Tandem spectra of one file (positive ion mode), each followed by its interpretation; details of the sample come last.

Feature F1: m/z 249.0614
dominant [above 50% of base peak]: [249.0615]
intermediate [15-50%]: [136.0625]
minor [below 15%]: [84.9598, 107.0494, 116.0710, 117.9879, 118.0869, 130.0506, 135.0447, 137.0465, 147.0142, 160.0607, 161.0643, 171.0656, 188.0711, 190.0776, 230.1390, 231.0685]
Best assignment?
No confident formula. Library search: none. Observed at 53 s.

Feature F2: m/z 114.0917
dominant [above 50% of base peak]: [114.0917 [C6H12NO+ (precursor)]]
intermediate [15-50%]: [71.0295]
minor [below 15%]: [56.9653, 68.0499 [C4H6N+], 69.0703 [C5H9+], 70.0655 [C4H8N+], 72.0282, 72.0811 [C4H10N+], 72.9375, 79.0545 [C6H7+], 80.0346, 86.0602 [C4H8NO+], 87.0443, 87.0919, 90.9478, 96.0445, 96.0809 [C6H10N+], 97.0650 [C6H9O+]]
Identity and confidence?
Likely formula C6H11NO ([M+H]+, ion C6H12NO+). Estimated probability 0.73. Observed at 54 s.

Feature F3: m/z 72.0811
dominant [above 50% of base peak]: [55.0548 [C4H7+], 72.0811 [C4H10N+ (precursor)]]
intermediate [15-50%]: [57.0578]
minor [below 15%]: [56.0500, 56.0581]
Which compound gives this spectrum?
Best ion formula, uncertain: C4H10N+. Estimated probability 0.87. Observed at 54 s.

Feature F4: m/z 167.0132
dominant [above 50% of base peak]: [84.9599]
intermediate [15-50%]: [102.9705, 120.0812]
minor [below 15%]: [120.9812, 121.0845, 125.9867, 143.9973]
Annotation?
Likely calcium adduct ion: CaC5H7N2O2+. Estimated probability 0.86. Observed at 55 s.

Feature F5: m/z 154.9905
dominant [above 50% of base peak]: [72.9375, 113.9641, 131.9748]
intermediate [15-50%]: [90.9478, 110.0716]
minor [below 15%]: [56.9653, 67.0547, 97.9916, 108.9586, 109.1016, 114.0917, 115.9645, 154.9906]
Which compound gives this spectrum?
Reads as inorganic or metal-containing ion. A better scan would help confirm this. Estimated probability 0.78. Observed at 55 s.

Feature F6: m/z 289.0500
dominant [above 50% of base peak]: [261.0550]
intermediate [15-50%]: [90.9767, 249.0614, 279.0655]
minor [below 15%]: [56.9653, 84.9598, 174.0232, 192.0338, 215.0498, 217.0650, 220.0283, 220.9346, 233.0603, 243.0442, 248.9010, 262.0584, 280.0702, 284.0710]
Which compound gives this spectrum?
Best ion formula, uncertain: C18H9O4+. Much of the strong signal is not assigned to this ion. Observed at 56 s.

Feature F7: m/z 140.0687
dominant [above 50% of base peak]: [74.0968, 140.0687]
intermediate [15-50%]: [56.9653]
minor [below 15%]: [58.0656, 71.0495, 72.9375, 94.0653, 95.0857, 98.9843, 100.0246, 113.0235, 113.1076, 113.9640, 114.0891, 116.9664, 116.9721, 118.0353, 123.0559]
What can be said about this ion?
Best ion formula, uncertain: C5H11NNaO2+. Another ion of the same compound would help confirm this. Much of the strong signal is not assigned to this ion. Observed at 57 s.

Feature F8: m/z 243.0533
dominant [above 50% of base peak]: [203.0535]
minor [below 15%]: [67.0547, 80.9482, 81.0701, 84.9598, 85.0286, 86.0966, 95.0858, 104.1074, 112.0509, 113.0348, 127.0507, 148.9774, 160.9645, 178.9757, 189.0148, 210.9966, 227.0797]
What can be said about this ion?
Composition C11H12KN2O2+; not identified further. Another ion of the same compound would help confirm this. Much of the strong signal is not assigned to this ion. Observed at 58 s.

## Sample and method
Source: Mus musculus
Acquired on: Q Exactive
Preparation in this study: Blood plasma untargeted LC-MS/MS on a Q Exactive.
Material: blood plasma
Time: 10 weeks
Project: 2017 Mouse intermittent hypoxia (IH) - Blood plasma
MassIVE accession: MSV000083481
